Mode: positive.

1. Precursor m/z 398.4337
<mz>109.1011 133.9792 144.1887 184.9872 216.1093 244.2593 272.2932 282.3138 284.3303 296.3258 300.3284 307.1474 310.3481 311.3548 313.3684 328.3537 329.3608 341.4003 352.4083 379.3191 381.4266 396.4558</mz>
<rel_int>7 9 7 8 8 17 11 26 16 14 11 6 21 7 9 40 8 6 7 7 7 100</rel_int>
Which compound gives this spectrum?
Ion formula probably C26H56NO+. This scan alone may not settle the call. Much of the strong signal is not assigned to this ion. RT = 601 s

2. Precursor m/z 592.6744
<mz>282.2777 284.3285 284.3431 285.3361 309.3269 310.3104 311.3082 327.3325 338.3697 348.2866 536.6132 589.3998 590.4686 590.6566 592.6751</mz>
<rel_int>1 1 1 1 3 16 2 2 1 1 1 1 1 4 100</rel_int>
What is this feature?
Ion formula probably C41H86N+. RT = 577 s

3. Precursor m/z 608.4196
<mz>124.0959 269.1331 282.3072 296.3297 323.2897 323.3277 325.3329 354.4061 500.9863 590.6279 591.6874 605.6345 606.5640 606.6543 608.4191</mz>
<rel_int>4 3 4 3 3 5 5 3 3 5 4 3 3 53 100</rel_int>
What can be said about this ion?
Ion formula probably C36H60NNaO3P+. This ion alone may not settle the call. RT = 584 s

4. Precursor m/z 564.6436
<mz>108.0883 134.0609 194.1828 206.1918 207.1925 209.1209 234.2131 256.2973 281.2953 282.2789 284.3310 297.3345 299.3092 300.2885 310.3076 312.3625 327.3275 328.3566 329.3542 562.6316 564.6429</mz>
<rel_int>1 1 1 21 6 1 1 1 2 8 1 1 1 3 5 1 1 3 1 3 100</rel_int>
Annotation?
Ion formula probably C39H82N+. RT = 592 s

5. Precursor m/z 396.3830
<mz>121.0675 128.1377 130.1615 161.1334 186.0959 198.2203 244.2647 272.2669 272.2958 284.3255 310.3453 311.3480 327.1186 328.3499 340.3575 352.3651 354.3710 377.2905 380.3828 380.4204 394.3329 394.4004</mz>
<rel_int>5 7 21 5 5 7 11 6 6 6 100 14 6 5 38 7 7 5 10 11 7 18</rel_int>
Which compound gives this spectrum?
Ion formula probably C25H50NO2+. This scan alone may not settle the call. RT = 587 s

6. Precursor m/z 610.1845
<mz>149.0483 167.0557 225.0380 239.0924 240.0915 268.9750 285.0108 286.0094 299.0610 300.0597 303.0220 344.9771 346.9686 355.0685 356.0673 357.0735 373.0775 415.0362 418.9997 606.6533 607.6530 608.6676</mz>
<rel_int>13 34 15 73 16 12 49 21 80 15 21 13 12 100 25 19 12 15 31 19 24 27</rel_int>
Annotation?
Likely siloxane background ion. This scan alone may not settle the call. RT = 607 s

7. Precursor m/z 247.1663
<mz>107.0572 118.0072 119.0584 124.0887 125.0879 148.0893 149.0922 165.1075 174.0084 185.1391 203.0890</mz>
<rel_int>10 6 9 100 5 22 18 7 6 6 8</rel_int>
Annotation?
Ion formula probably C12H19N6+. This scan alone may not settle the call. Much of the strong signal is not assigned to this ion. RT = 609 s

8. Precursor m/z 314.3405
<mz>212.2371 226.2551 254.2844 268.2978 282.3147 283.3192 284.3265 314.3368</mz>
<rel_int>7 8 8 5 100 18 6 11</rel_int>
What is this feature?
Ion formula probably C20H44NO+. This scan alone may not settle the call. RT = 590 s

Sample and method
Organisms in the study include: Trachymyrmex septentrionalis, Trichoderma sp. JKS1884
Acquired on: maXis
Material: ants
Extract: dichloromethane:methanol 2:1
Time: day 0
Treatment: PBS control
Data set: Trachymyrmex septentrionalis fungus garden - time-course colonization with JKS1884
Repository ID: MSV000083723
